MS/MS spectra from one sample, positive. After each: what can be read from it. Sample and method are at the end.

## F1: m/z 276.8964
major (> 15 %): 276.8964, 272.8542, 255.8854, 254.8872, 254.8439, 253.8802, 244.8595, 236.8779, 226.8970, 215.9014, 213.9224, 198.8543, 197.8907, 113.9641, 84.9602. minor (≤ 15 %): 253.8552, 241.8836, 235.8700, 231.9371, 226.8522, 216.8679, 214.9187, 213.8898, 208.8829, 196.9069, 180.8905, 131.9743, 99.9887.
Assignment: Reads as inorganic or metal-containing ion. (p = 0.80). Retention time: 7.8 min.

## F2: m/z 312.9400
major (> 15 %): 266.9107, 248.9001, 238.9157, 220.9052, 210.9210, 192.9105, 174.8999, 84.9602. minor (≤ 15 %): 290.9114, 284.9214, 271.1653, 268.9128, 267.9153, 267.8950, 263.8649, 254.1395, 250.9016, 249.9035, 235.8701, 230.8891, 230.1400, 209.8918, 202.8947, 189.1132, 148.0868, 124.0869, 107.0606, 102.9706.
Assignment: Reads as inorganic or metal-containing ion. (p = 0.80). Retention time: 7.8 min.

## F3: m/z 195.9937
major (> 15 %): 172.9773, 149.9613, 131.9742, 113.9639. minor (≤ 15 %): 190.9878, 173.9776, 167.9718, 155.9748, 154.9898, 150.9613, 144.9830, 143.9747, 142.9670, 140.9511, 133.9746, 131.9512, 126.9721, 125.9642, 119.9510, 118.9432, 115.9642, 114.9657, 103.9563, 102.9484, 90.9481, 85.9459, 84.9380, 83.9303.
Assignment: Reads as inorganic or metal-containing ion. (p = 0.80). Retention time: 7.8 min.

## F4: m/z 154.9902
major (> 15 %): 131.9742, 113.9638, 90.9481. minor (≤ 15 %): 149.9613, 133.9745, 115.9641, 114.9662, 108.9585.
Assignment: Reads as inorganic or metal-containing ion. (p = 0.80). Retention time: 7.8 min.

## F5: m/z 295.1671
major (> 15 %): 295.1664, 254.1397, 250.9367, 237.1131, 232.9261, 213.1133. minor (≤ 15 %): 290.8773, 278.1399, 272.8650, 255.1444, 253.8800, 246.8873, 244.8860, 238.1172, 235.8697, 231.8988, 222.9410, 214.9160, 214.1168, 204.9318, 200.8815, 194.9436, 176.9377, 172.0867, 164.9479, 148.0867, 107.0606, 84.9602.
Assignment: By mass alone: 172.0867 C10H10N3+, 148.0867 C8H10N3+, 107.0606 C6H7N2+. Retention time: 7.8 min.

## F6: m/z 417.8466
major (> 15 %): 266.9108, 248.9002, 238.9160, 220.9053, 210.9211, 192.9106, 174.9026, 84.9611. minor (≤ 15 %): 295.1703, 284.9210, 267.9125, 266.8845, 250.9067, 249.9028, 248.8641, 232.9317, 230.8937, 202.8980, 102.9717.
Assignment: Reads as inorganic or metal-containing ion. (p = 0.80). Retention time: 7.8 min.

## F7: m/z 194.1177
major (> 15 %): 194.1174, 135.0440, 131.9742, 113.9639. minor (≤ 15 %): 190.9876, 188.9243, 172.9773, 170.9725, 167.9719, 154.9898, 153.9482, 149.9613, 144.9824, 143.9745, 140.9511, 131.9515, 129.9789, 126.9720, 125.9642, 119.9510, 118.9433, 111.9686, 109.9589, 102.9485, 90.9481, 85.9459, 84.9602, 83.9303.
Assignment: Ion formula probably C11H16NO2+. Much of the strong signal is not assigned to this ion. Retention time: 7.8 min.

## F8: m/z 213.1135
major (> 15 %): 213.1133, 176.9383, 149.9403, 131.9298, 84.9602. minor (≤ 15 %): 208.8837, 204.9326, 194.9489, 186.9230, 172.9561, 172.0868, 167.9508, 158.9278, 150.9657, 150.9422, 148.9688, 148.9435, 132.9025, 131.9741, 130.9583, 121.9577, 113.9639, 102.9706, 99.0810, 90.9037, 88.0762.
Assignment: Reads as inorganic or metal-containing ion. (p = 0.80). Retention time: 7.8 min.

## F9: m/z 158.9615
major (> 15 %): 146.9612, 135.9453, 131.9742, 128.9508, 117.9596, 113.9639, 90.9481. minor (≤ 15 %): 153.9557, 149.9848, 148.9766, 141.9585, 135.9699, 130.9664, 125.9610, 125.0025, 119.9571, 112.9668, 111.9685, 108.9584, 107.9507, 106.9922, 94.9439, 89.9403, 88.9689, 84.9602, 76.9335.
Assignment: Reads as inorganic or metal-containing ion. (p = 0.80). Retention time: 7.8 min.

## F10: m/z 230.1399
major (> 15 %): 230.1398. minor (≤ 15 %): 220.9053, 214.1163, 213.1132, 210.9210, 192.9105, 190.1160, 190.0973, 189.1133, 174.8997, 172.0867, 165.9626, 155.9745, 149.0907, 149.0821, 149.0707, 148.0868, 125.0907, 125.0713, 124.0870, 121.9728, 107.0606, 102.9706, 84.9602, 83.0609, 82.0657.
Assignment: Ion formula probably C12H16N5+. (p = 0.66). Retention time: 7.8 min.
Assigned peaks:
- 82.0657 C5H8N+
- 83.0609 C4H7N2+
- 107.0606 C6H7N2+
- 124.0870 C6H10N3+
- 148.0868 C8H10N3+ (C4H6N2 lost)
- 149.0707 C6H7N5+•
- 149.0821 C7H9N4+ (C5H7N lost)
- 172.0867 C10H10N3+ (C2H6N2 lost)
- 189.1133 C10H13N4+ (C2H3N lost)
- 213.1132 C12H13N4+ (NH3 lost)
- 230.1398 precursor

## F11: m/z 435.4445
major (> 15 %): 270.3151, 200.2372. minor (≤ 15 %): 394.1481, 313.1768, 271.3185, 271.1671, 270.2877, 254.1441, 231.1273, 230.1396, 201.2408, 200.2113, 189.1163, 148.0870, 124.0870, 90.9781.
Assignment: By mass alone: 148.0870 C8H10N3+, 124.0870 C6H10N3+. Retention time: 7.8 min.

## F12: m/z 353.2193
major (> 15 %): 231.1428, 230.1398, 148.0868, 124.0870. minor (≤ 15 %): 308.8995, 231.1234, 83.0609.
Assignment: Probably not a sample metabolite as such: magnesium adduct ion, MgC13H35N3O4S+. (p = 0.71). Retention time: 7.8 min.

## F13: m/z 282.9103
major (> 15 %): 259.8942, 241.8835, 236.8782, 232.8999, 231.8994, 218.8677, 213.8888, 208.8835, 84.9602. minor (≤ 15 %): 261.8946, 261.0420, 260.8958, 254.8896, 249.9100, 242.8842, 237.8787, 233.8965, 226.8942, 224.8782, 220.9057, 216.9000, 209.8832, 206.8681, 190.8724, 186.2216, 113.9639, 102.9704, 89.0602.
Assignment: Reads as inorganic or metal-containing ion. (p = 0.80). Retention time: 7.8 min.

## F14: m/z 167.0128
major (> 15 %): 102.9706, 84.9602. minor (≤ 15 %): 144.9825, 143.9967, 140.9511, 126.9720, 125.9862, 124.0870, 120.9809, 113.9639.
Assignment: Reads as inorganic or metal-containing ion. (p = 0.80). Retention time: 7.8 min.

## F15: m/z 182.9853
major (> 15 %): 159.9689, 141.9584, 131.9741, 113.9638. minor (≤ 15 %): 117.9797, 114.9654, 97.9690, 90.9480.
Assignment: Reads as inorganic or metal-containing ion. (p = 0.80). Retention time: 7.8 min.

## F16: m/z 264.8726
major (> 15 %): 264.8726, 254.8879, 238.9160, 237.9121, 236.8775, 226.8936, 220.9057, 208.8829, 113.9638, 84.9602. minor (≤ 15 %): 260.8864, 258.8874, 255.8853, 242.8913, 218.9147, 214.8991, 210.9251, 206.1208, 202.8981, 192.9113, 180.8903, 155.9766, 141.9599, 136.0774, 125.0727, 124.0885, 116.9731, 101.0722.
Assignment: Reads as inorganic or metal-containing ion. (p = 0.80). Retention time: 7.8 min.

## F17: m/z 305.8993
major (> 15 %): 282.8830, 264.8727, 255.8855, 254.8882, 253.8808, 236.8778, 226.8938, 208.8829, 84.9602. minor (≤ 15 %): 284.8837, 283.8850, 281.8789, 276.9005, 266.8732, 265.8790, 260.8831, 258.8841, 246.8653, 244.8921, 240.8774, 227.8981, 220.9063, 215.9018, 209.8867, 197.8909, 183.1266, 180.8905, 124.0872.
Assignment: Reads as inorganic or metal-containing ion. (p = 0.80). Retention time: 7.8 min.

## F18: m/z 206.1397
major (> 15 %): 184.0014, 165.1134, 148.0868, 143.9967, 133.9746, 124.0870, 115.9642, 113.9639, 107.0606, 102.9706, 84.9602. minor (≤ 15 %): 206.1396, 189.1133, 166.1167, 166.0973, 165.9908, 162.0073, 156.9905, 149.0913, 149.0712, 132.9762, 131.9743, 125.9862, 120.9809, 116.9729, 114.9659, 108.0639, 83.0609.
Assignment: Ion formula C10H16N5+; adduct and structure open. Another ion of the same compound would help confirm this. Much of the strong signal is not assigned to this ion. Retention time: 7.8 min.

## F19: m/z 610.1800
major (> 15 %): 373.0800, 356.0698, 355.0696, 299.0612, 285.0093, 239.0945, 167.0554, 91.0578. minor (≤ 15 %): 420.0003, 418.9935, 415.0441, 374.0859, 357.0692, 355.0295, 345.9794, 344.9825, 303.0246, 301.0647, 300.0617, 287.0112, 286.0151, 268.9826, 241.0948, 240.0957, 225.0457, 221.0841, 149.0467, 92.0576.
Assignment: Reads as siloxane background ion. (p = 0.95). Retention time: 7.8 min.

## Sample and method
Study organism: Homo sapiens
MS platform: Q Exactive
Preparation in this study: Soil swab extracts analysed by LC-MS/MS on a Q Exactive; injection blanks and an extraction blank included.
Setting: pine forest
Health: post rupture
Material: soil beneath corpse left hip
Time: 16 days since placement
Treatment: corpse decomposition
Project: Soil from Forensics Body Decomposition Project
